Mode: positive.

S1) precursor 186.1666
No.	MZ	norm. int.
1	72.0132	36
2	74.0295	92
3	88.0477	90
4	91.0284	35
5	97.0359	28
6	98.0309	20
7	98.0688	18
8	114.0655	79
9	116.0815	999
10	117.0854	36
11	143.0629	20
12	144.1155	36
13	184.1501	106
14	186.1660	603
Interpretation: No annotation. tR 4.3 min.

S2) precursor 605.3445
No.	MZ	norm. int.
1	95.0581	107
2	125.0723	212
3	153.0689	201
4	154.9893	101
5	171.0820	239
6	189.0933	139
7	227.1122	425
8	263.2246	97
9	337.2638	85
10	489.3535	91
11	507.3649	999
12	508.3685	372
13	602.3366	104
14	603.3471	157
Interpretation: Precursor loses H3PO4 to 507.3649. tR 5.5 min.

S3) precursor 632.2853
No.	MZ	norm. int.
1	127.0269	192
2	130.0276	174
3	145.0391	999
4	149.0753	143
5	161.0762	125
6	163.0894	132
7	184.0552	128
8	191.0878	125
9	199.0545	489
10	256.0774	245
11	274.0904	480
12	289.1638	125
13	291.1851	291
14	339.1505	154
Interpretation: Not annotated. tR 3.3 min.

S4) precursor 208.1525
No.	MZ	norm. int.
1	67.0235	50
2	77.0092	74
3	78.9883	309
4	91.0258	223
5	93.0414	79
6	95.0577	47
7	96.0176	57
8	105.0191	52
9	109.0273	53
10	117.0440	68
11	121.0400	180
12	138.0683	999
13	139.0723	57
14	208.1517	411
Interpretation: No confident match or formula. tR 4.7 min.

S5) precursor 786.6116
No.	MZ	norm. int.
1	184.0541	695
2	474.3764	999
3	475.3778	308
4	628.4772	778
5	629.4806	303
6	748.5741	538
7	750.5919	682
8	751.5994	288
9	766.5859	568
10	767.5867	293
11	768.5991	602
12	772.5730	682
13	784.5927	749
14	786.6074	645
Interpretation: Precursor loses H2O to 768.5991. tR 6.0 min.

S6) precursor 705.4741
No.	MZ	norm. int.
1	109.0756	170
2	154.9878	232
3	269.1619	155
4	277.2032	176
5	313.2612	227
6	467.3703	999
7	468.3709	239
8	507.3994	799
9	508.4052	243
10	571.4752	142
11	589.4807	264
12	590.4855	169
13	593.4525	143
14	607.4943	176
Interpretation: Precursor loses H3PO4 to 607.4943. Fragments with one fitting formula: 109.0756 C6H9N2+. tR 6.9 min.

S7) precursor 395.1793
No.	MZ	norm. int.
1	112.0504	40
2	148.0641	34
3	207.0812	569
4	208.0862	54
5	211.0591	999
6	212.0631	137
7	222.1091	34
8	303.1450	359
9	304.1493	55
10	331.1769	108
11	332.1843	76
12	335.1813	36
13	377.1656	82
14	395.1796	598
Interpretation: Formula candidates: C17H28N2NaO7+ (81% of fragment height). tR 3.7 min.

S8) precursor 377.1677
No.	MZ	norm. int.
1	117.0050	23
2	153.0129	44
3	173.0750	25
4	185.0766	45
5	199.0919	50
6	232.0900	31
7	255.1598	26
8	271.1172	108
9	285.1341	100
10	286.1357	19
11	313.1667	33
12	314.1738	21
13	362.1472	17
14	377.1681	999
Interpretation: Not annotated. tR 4.0 min.

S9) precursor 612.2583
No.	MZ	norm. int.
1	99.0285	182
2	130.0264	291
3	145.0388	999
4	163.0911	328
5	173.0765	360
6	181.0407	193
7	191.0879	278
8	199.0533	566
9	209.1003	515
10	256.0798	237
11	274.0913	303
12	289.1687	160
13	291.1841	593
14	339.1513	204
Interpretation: Unknown. tR 3.6 min.

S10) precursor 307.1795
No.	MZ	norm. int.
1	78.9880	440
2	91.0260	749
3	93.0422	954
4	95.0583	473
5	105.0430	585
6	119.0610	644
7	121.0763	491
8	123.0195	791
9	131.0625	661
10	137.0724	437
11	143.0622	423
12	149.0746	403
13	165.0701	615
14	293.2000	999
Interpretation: Fragments with one fitting formula: 121.0763 C7H9N2+. tR 4.8 min.

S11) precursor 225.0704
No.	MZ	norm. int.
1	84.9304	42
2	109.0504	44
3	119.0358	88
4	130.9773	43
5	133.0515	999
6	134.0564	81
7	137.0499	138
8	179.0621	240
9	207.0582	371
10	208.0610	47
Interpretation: Precursor loses H2O to 207.0582. Formula candidates: C10H13N2O2S+ (59% of fragment height). The first would be C10H12N2O2S as [M+H]+. tR 2.0 min.

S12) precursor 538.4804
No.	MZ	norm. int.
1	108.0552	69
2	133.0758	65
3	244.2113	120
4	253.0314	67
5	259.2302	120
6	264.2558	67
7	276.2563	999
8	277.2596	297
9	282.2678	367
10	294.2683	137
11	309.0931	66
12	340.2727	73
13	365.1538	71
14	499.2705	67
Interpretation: Fragments with one fitting formula: 133.0758 C8H9N2+, 108.0552 C5H6N3+. tR 7.2 min.

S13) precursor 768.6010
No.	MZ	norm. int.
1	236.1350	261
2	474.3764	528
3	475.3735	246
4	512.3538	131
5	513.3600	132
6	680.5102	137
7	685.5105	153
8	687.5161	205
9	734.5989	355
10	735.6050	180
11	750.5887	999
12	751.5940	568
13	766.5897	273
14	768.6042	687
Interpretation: Precursor loses H2O to 750.5887. tR 8.6 min.

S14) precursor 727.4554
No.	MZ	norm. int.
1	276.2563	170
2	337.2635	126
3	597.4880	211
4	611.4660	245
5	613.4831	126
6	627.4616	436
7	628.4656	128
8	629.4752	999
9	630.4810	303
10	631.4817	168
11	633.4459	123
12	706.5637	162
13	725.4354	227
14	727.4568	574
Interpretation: Best ion formula, uncertain: C37H69NaO10P+. tR 7.0 min.

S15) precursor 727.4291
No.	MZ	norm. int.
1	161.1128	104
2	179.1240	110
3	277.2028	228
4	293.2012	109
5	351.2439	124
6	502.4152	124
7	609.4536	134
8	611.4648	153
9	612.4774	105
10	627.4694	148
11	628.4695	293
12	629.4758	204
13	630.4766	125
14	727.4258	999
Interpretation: Not annotated. tR 5.9 min.

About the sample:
Species: Clavulina coralloides
Instrument: impact HD
Run details: setting: wild collected, mushroom festival, rural; extract: methanol; material: mushroom fruiting body tissue
Project: Mount Pisgah Mushrooms 2019 Samples
